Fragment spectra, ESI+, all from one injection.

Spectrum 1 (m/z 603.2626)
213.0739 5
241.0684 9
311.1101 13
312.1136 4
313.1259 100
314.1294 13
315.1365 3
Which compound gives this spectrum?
Formula candidates: C26H44NaO14+ (score 0.23, explains 100%). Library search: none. Retention time: 4.6 min.

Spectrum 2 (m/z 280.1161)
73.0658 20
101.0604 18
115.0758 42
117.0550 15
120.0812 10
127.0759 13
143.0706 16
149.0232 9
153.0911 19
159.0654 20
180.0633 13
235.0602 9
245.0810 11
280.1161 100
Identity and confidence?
Losses from the precursor: H2O + NH3 to 245.0810, C2H7N to 235.0602. Small ions: 127.0759 C7H11O2+, 120.0812 C8H10N+, 117.0550 C5H9O3+, 115.0758 C6H11O2+, 101.0604 C5H9O2+, 73.0658 C4H9O+. Possible markers: 120.0812 (phenylalanine immonium). Formula: undetermined. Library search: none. Retention time: 4.6 min.

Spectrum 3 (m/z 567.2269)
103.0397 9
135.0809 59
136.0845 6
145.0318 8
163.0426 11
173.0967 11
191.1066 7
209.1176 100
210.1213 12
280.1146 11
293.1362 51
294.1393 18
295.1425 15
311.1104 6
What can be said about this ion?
Small ions: 103.0397 C4H7O3+. Formula: undetermined. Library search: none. Retention time: 4.6 min.

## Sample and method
Source: Fusarium fujikuroi
Mass spectrometer: Q Exactive
This injection: treatment: conditioned medium of R. solanacearum GMI1000 (ralsolamycin producer); material: culture extract; medium: low-nitrogen ICI medium (6 mM NH4NO3)
Data set: Fusarium
Repository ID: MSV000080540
